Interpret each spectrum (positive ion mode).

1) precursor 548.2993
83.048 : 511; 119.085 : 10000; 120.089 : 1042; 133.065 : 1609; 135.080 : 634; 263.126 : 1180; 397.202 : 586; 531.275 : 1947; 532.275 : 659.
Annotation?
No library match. Formula: undetermined. Losses from the precursor: NH3 to 531.275. Fragments with one fitting formula: 135.080 C9H11O+, 119.085 C9H11+. Retention 927 s.

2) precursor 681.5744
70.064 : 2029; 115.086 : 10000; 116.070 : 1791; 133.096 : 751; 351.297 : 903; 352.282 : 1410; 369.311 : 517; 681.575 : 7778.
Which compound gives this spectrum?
Tentatively CCCCCCCCCCCCCC(CC(=O)NC(CCCN)C(=O)O)OC(=O)CC(O)CCCCCCCC1CC1CCCCCC or a related isomer (C40H76N2O6, [M+H]+). Likely class: Carboxylic acids and derivatives. Retention 938 s.
Annotated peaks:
m/z 681.575 C40H77N2O6+ precursor
m/z 369.311 C21H41N2O3+
m/z 352.282 C21H38NO3+
m/z 351.297 C21H39N2O2+
m/z 133.096 C5H13N2O2+
m/z 116.070 C5H10NO2+
m/z 115.086 C5H11N2O+
m/z 70.064 C4H8N+
Chance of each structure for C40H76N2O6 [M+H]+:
CCCCCCCCCCCCCC(CC(=O)NC(CCCN)C(=O)O)OC(=O)C(O)CCCCCCCCC1CC1CCCCCC 30%
CCCCCCCCCCCCCC(CC(=O)NC(CCCN)C(=O)O)OC(=O)CC(O)CCCCCCCC1CC1CCCCCC 30%
something else 40%

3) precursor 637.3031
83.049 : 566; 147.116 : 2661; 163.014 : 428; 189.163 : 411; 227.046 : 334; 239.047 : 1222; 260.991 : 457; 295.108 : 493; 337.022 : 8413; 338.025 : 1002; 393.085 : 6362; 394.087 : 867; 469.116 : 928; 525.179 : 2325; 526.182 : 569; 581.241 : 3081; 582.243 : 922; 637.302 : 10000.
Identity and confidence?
Best ion formula, uncertain: C33H51O8P2+. Retention 942 s.
Annotated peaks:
m/z 637.302 C33H51O8P2+ precursor
m/z 581.241 C29H43O8P2+ (C4H8 lost)
m/z 525.179 C25H35O8P2+
m/z 469.116 C21H27O8P2+
m/z 393.085 C15H23O8P2+
m/z 337.022 C11H15O8P2+
m/z 260.991 C5H11O8P2+
m/z 239.047 C11H12O4P+
m/z 189.163 C14H21+
m/z 163.014 C5H8O4P+
m/z 147.116 C11H15+
m/z 83.049 C5H7O+

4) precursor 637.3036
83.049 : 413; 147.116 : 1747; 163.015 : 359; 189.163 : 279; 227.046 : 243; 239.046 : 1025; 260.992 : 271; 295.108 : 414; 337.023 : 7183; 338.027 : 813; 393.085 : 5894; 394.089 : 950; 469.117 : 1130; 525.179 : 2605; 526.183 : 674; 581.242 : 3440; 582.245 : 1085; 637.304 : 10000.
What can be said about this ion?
Best ion formula, uncertain: C33H51O8P2+. Retention 944 s.
Annotated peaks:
m/z 637.304 C33H51O8P2+ precursor
m/z 581.242 C29H43O8P2+ (C4H8 lost)
m/z 525.179 C25H35O8P2+
m/z 469.117 C21H27O8P2+
m/z 393.085 C15H23O8P2+
m/z 239.046 C11H12O4P+
m/z 163.015 C5H8O4P+
m/z 147.116 C11H15+
m/z 83.049 C5H7O+
Chance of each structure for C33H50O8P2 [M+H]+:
CC(C)(C)c1ccc(OP2(=O)OCC3(CO2)COP(=O)(Oc2ccc(C(C)(C)C)cc2C(C)(C)C)OC3)c(C(C)(C)C)c1 47%
something else 53%

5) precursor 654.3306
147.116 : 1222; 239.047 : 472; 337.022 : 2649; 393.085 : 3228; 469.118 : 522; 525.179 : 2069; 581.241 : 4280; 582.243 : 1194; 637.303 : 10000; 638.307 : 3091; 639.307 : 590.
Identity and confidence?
Tentatively CC(C)(C)c1ccc(OP2(=O)OCC3(CO2)COP(=O)(Oc2ccc(C(C)(C)C)cc2C(C)(C)C)OC3)c(C(C)(C)C)c1 (C33H50O8P2, [M+NH4]+). A better scan would help confirm this. Retention 946 s.
Annotated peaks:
m/z 637.303 C33H51O8P2+ (NH3 lost)
m/z 581.241 C29H43O8P2+ (C4H11N lost)
m/z 525.179 C25H35O8P2+
m/z 469.118 C21H27O8P2+
m/z 393.085 C15H23O8P2+
m/z 337.022 C11H15O8P2+
m/z 239.047 C11H12O4P+
m/z 147.116 C11H15+
Chance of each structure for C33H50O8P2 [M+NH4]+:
CC(C)(C)c1ccc(OP2(=O)OCC3(CO2)COP(=O)(Oc2ccc(C(C)(C)C)cc2C(C)(C)C)OC3)c(C(C)(C)C)c1 55%
something else 45%

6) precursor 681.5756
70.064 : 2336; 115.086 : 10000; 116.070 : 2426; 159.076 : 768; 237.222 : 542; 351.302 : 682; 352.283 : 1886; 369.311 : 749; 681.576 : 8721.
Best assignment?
Tentatively CCCCCCCCCCCCCC(CC(=O)NC(CCCN)C(=O)O)OC(=O)CC(O)CCCCCCCC1CC1CCCCCC or a related isomer (C40H76N2O6, [M+H]+). Likely class: Carboxylic acids and derivatives. Retention 956 s.
Annotated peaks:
m/z 681.576 C40H77N2O6+ precursor
m/z 369.311 C21H41N2O3+
m/z 352.283 C21H38NO3+
m/z 351.302 C26H39+
m/z 237.222 C16H29O+
m/z 159.076 C6H11N2O3+
m/z 116.070 C5H10NO2+
m/z 115.086 C5H11N2O+
m/z 70.064 C4H8N+
Chance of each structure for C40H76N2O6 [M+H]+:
CCCCCCCCCCCCCC(CC(=O)NC(CCCN)C(=O)O)OC(=O)C(O)CCCCCCCCC1CC1CCCCCC 30%
CCCCCCCCCCCCCC(CC(=O)NC(CCCN)C(=O)O)OC(=O)CC(O)CCCCCCCC1CC1CCCCCC 30%
something else 40%

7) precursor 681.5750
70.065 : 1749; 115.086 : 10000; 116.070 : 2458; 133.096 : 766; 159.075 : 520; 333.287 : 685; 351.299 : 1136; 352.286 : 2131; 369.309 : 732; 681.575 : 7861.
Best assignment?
Tentatively CCCCCCCCCCCCCC(CC(=O)NC(CCCN)C(=O)O)OC(=O)CC(O)CCCCCCCC1CC1CCCCCC or a related isomer (C40H76N2O6, [M+H]+). Likely class: Carboxylic acids and derivatives. Retention 957 s.
Annotated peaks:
m/z 681.575 C40H77N2O6+ precursor
m/z 369.309 C21H41N2O3+
m/z 351.299 C21H39N2O2+
m/z 159.075 C6H11N2O3+
m/z 133.096 C5H13N2O2+
m/z 116.070 C5H10NO2+
m/z 115.086 C5H11N2O+
m/z 70.065 C4H8N+
Chance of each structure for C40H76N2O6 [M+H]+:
CCCCCCCCCCCCCC(CC(=O)NC(CCCN)C(=O)O)OC(=O)C(O)CCCCCCCCC1CC1CCCCCC 30%
CCCCCCCCCCCCCC(CC(=O)NC(CCCN)C(=O)O)OC(=O)CC(O)CCCCCCCC1CC1CCCCCC 30%
something else 40%

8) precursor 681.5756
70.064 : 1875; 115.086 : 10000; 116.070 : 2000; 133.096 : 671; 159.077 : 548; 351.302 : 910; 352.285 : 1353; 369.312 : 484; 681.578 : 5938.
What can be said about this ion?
Tentatively CCCCCCCCCCCCCC(CC(=O)NC(CCCN)C(=O)O)OC(=O)CC(O)CCCCCCCC1CC1CCCCCC or a related isomer (C40H76N2O6, [M+H]+). Likely class: Carboxylic acids and derivatives. Retention 959 s.
Annotated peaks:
m/z 681.578 C40H77N2O6+ precursor
m/z 352.285 C21H38NO3+
m/z 159.077 C6H11N2O3+
m/z 133.096 C5H13N2O2+
m/z 116.070 C5H10NO2+
m/z 115.086 C5H11N2O+
m/z 70.064 C4H8N+
Chance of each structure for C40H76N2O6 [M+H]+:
CCCCCCCCCCCCCC(CC(=O)NC(CCCN)C(=O)O)OC(=O)C(O)CCCCCCCCC1CC1CCCCCC 30%
CCCCCCCCCCCCCC(CC(=O)NC(CCCN)C(=O)O)OC(=O)CC(O)CCCCCCCC1CC1CCCCCC 30%
something else 40%

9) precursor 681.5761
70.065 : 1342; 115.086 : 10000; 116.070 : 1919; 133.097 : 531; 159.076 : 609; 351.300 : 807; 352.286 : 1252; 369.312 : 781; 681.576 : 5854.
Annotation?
Tentatively CCCCCCCCCCCCCC(CC(=O)NC(CCCN)C(=O)O)OC(=O)CC(O)CCCCCCCC1CC1CCCCCC or a related isomer (C40H76N2O6, [M+H]+). Likely class: Carboxylic acids and derivatives. Retention 973 s.
Annotated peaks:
m/z 681.576 C40H77N2O6+ precursor
m/z 351.300 C21H39N2O2+
m/z 159.076 C6H11N2O3+
m/z 133.097 C5H13N2O2+
m/z 116.070 C5H10NO2+
m/z 115.086 C5H11N2O+
m/z 70.065 C4H8N+
Chance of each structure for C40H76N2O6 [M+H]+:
CCCCCCCCCCCCCC(CC(=O)NC(CCCN)C(=O)O)OC(=O)C(O)CCCCCCCCC1CC1CCCCCC 30%
CCCCCCCCCCCCCC(CC(=O)NC(CCCN)C(=O)O)OC(=O)CC(O)CCCCCCCC1CC1CCCCCC 30%
something else 40%

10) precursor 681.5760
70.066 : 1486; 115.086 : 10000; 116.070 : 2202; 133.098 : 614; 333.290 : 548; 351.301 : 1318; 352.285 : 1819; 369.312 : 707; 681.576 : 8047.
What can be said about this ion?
Tentatively CCCCCCCCCCCCCC(CC(=O)NC(CCCN)C(=O)O)OC(=O)CC(O)CCCCCCCC1CC1CCCCCC or a related isomer (C40H76N2O6, [M+H]+). Likely class: Carboxylic acids and derivatives. Retention 974 s.
Annotated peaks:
m/z 681.576 C40H77N2O6+ precursor
m/z 352.285 C21H38NO3+
m/z 351.301 C21H39N2O2+
m/z 333.290 C21H37N2O+
m/z 133.098 C5H13N2O2+
m/z 116.070 C5H10NO2+
m/z 115.086 C5H11N2O+
m/z 70.066 C4H8N+
Chance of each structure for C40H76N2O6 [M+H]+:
CCCCCCCCCCCCCC(CC(=O)NC(CCCN)C(=O)O)OC(=O)C(O)CCCCCCCCC1CC1CCCCCC 30%
CCCCCCCCCCCCCC(CC(=O)NC(CCCN)C(=O)O)OC(=O)CC(O)CCCCCCCC1CC1CCCCCC 30%
something else 40%

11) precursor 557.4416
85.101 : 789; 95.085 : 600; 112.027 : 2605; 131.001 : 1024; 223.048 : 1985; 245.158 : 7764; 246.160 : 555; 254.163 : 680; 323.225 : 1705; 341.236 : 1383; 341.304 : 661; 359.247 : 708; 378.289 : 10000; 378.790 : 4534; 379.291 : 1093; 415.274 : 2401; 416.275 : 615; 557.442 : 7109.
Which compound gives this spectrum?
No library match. Formula: undetermined. Fragments with one fitting formula: 95.085 C7H11+, 85.101 C6H13+. Retention 976 s.

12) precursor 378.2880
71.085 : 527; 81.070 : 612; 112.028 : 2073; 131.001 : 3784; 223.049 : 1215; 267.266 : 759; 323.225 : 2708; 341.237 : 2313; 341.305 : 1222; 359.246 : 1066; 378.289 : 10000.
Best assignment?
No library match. Formula: undetermined. Fragments with one fitting formula: 81.070 C6H9+, 71.085 C5H11+. Retention 978 s.

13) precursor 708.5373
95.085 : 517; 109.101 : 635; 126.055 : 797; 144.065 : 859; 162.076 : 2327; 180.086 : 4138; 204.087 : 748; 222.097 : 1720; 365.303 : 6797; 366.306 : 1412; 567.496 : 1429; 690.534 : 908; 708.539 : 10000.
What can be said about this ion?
Tentatively Bacteriohopanetetrol carbapseudopentose ether, CC(CCC(O)C(O)C(O)COC1C(N)C(O)C(O)C1(O)CO)C1CCC2(C)C1CCC1(C)C2CCC2C3(C)CCCC(C)(C)C3CCC21C or a related isomer (C41H73NO8, [M+H]+). Likely class: Prenol lipids. A better scan would help confirm this. Retention 1051 s.
Annotated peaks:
m/z 708.539 C41H74NO8+ precursor
m/z 567.496 C35H67O5+
m/z 365.303 C23H41O3+
m/z 222.097 C8H16NO6+
m/z 204.087 C8H14NO5+
m/z 180.086 C6H14NO5+
m/z 162.076 C6H12NO4+
m/z 144.065 C6H10NO3+
m/z 126.055 C6H8NO2+
m/z 109.101 C8H13+
m/z 95.085 C7H11+
Chance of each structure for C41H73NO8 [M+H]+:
Bacteriohopanetetrol carbapseudopentose ether, CC(CCC(O)C(O)C(O)COC1C(N)C(O)C(O)C1(O)CO)C1CCC2(C)C1CCC1(C)C2CCC2C3(C)CCCC(C)(C)C3CCC21C 35%
something else 65%

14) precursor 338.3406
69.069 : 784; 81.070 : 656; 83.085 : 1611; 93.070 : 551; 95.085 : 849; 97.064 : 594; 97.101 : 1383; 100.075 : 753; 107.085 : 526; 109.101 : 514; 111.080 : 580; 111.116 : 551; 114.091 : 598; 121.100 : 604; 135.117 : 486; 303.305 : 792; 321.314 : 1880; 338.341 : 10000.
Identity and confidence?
C22H44NO+; most likely C22H43NO as [M+H]+. No structure assigned. Likely class: Fatty Acyls. Retention 1070 s.
Annotated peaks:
m/z 338.341 C22H44NO+ precursor
m/z 321.314 C22H41O+ (NH3 lost)
m/z 303.305 C22H39+ (H2O + NH3 lost)
m/z 135.117 C10H15+
m/z 121.100 C9H13+
m/z 114.091 C6H12NO+
m/z 111.116 C8H15+
m/z 111.080 C7H11O+
m/z 109.101 C8H13+
m/z 107.085 C8H11+
m/z 100.075 C5H10NO+
m/z 97.101 C7H13+
m/z 97.064 C6H9O+
m/z 95.085 C7H11+
m/z 93.070 C7H9+
m/z 83.085 C6H11+
m/z 81.070 C6H9+
m/z 69.069 C5H9+

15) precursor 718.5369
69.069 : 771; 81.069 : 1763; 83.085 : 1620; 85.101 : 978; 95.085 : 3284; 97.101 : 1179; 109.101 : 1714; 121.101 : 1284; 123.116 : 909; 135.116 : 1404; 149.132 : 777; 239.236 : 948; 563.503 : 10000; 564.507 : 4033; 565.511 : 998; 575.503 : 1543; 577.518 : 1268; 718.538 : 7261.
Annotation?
Likely the lipid PE 34:1 (C39H76NO8P, [M+H]+). Retention 1116 s.
Annotated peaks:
m/z 718.538 C39H77NO8P+ precursor
m/z 577.518 C37H69O4+
m/z 575.503 C37H67O4+
m/z 563.503 C36H67O4+
m/z 239.236 C16H31O+
m/z 149.132 C11H17+
m/z 135.116 C10H15+
m/z 123.116 C9H15+
m/z 121.101 C9H13+
m/z 109.101 C8H13+
m/z 97.101 C7H13+
m/z 95.085 C7H11+
m/z 85.101 C6H13+
m/z 83.085 C6H11+
m/z 81.069 C6H9+
m/z 69.069 C5H9+

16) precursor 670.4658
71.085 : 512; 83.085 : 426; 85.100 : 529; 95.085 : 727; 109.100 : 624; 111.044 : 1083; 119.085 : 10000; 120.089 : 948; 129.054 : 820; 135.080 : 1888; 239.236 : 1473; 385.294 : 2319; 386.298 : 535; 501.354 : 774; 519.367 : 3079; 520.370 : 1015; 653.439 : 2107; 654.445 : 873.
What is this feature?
Best ion formula, uncertain: C40H64NO7+. Retention 1148 s.
Annotated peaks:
m/z 653.439 C40H61O7+ (NH3 lost)
m/z 519.367 C31H51O6+
m/z 501.354 C31H49O5+
m/z 385.294 C22H41O5+
m/z 239.236 C16H31O+
m/z 135.080 C9H11O+
m/z 129.054 C6H9O3+
m/z 119.085 C9H11+
m/z 111.044 C6H7O2+
m/z 109.100 C8H13+
m/z 95.085 C7H11+
m/z 85.100 C6H13+
m/z 83.085 C6H11+
m/z 71.085 C5H11+
Chance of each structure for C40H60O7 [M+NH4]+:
CCCCCCCCCCCCCCCC(=O)OCC(O)C1OC(c2ccc(C)c(C)c2)OC2COC(c3ccc(C)c(C)c3)OC21 (in silico) 11%
CCCCCCCCCCCCCCCC(=O)OC(CO)C1OC(c2ccc(C)c(C)c2)OC2COC(c3ccc(C)c(C)c3)OC21 (in silico) 3%
something else 86%

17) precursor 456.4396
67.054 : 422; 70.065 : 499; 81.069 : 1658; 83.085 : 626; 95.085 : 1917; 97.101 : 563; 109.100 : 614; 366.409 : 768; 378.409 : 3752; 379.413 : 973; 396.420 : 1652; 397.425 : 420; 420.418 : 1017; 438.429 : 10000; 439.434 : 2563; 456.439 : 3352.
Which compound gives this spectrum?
Likely the lipid Cer 28:0;O2 (C28H57NO3, [M+H]+). Retention 1159 s.
Annotated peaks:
m/z 456.439 C28H58NO3+ precursor
m/z 438.429 C28H56NO2+ (H2O lost)
m/z 420.418 C28H54NO+ (2 H2O lost)
m/z 396.420 C26H54NO+ (C2H4O2 lost)
m/z 378.409 C26H52N+ (C2H6O3 lost)
m/z 366.409 C25H52N+ (C3H6O3 lost)
m/z 109.100 C8H13+
m/z 97.101 C7H13+
m/z 95.085 C7H11+
m/z 83.085 C6H11+
m/z 81.069 C6H9+
m/z 70.065 C4H8N+
m/z 67.054 C5H7+

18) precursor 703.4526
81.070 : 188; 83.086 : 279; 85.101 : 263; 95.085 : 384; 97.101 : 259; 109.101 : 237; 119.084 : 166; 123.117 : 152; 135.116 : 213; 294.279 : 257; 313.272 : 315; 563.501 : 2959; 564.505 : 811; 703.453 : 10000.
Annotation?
Best ion formula, uncertain: C42H64NaO7+. This ion alone may not settle the call. Retention 1194 s.

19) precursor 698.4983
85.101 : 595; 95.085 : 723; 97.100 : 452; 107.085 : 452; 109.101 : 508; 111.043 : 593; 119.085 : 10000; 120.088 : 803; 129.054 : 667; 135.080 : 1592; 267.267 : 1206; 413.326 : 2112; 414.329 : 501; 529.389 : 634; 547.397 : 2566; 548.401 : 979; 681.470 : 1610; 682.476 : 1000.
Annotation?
Best ion formula, uncertain: C42H68NO7+. Retention 1195 s.
Annotated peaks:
m/z 682.476 C42H66O7+•
m/z 681.470 C42H65O7+ (NH3 lost)
m/z 547.397 C33H55O6+
m/z 529.389 C33H53O5+
m/z 413.326 C24H45O5+
m/z 267.267 C18H35O+
m/z 135.080 C9H11O+
m/z 129.054 C6H9O3+
m/z 119.085 C9H11+
m/z 111.043 C6H7O2+
m/z 109.101 C8H13+
m/z 107.085 C8H11+
m/z 97.100 C7H13+
m/z 95.085 C7H11+
m/z 85.101 C6H13+
Chance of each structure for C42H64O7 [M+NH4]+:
CCCCCCCCCCCCCCCCCC(=O)OCC(O)C1OC(c2ccc(C)c(C)c2)OC2COC(c3ccc(C)c(C)c3)OC21 33%
something else 67%

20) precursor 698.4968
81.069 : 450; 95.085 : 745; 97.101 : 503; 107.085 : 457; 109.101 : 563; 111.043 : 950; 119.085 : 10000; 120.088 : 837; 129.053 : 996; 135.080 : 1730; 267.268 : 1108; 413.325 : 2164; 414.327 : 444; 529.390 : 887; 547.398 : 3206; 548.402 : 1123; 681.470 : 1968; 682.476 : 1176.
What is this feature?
Best ion formula, uncertain: C42H68NO7+. Retention 1196 s.
Annotated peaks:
m/z 682.476 C42H66O7+•
m/z 681.470 C42H65O7+ (NH3 lost)
m/z 547.398 C33H55O6+
m/z 529.390 C33H53O5+
m/z 413.325 C24H45O5+
m/z 267.268 C18H35O+
m/z 135.080 C9H11O+
m/z 129.053 C6H9O3+
m/z 119.085 C9H11+
m/z 111.043 C6H7O2+
m/z 109.101 C8H13+
m/z 107.085 C8H11+
m/z 97.101 C7H13+
m/z 95.085 C7H11+
m/z 81.069 C6H9+
Chance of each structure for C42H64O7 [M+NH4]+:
CCCCCCCCCCCCCCCCCC(=O)OCC(O)C1OC(c2ccc(C)c(C)c2)OC2COC(c3ccc(C)c(C)c3)OC21 33%
something else 67%

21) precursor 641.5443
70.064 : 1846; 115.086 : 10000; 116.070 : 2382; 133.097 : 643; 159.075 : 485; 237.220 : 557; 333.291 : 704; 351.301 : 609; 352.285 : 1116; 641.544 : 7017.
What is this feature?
C37H73N2O6+; most likely C37H72N2O6 as [M+H]+. No structure assigned. Likely class: Carboxylic acids and derivatives. Retention 1246 s.
Annotated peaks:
m/z 641.544 C37H73N2O6+ precursor
m/z 352.285 C21H38NO3+
m/z 351.301 C21H39N2O2+
m/z 333.291 C21H37N2O+
m/z 237.220 C16H29O+
m/z 159.075 C6H11N2O3+
m/z 133.097 C5H13N2O2+
m/z 116.070 C5H10NO2+
m/z 115.086 C5H11N2O+
m/z 70.064 C4H8N+

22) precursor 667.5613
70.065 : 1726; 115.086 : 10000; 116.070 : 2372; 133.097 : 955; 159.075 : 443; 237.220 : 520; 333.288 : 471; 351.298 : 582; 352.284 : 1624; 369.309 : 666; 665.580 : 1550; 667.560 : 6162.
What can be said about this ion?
C39H75N2O6+; most likely C39H74N2O6 as [M+H]+. No structure assigned. Likely class: Carboxylic acids and derivatives. Retention 1256 s.
Annotated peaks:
m/z 667.560 C39H75N2O6+ precursor
m/z 369.309 C21H41N2O3+
m/z 352.284 C21H38NO3+
m/z 351.298 C21H39N2O2+
m/z 333.288 C21H37N2O+
m/z 237.220 C16H29O+
m/z 159.075 C6H11N2O3+
m/z 133.097 C5H13N2O2+
m/z 116.070 C5H10NO2+
m/z 115.086 C5H11N2O+
m/z 70.065 C4H8N+
Chance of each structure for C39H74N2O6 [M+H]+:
CCCCCCC=CCCCCCCCC(O)CC(=O)OC(CCCCCCCCCCCCC)CC(=O)NC(CCCN)C(=O)O (in silico) 11%
something else 89%

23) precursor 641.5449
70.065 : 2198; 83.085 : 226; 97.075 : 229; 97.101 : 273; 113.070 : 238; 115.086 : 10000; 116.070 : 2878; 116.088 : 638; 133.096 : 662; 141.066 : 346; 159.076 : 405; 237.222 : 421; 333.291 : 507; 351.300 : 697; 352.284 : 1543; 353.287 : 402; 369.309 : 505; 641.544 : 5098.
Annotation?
C37H73N2O6+; most likely C37H72N2O6 as [M+H]+. No structure assigned. Likely class: Carboxylic acids and derivatives. Retention 1258 s.
Annotated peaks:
m/z 641.544 C37H73N2O6+ precursor
m/z 369.309 C21H41N2O3+
m/z 352.284 C21H38NO3+
m/z 351.300 C21H39N2O2+
m/z 333.291 C21H37N2O+
m/z 237.222 C16H29O+
m/z 159.076 C6H11N2O3+
m/z 133.096 C5H13N2O2+
m/z 116.070 C5H10NO2+
m/z 115.086 C5H11N2O+
m/z 70.065 C4H8N+

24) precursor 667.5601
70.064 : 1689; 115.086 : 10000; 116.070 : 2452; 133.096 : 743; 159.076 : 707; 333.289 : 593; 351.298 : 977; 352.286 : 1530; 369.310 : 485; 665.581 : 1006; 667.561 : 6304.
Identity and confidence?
C39H75N2O6+; most likely C39H74N2O6 as [M+H]+. No structure assigned. Likely class: Carboxylic acids and derivatives. Retention 1258 s.
Annotated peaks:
m/z 667.561 C39H75N2O6+ precursor
m/z 369.310 C21H41N2O3+
m/z 352.286 C24H36N2+•
m/z 351.298 C21H39N2O2+
m/z 333.289 C21H37N2O+
m/z 159.076 C6H11N2O3+
m/z 133.096 C5H13N2O2+
m/z 116.070 C5H10NO2+
m/z 115.086 C5H11N2O+
m/z 70.064 C4H8N+
Chance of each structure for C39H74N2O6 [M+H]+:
CCCCCCC=CCCCCCCCC(O)CC(=O)OC(CCCCCCCCCCCCC)CC(=O)NC(CCCN)C(=O)O (in silico) 11%
something else 89%

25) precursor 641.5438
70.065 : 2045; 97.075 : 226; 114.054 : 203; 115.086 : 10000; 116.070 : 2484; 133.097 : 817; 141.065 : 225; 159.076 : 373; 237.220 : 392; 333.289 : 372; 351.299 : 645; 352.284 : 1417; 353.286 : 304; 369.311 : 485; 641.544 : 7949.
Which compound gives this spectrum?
C37H73N2O6+; most likely C37H72N2O6 as [M+H]+. No structure assigned. Likely class: Carboxylic acids and derivatives. Retention 1259 s.
Annotated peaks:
m/z 641.544 C37H73N2O6+ precursor
m/z 369.311 C21H41N2O3+
m/z 352.284 C21H38NO3+
m/z 351.299 C21H39N2O2+
m/z 133.097 C5H13N2O2+
m/z 116.070 C5H10NO2+
m/z 115.086 C5H11N2O+
m/z 70.065 C4H8N+

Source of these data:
Sample origin: Burkholderia
MS platform: impact
Medium: LB
Extract: ethyl acetate
Strain: Burkholderia cenocepacia K56-2
Time: 48 h
Title: Burkholderia trimethoprim LB
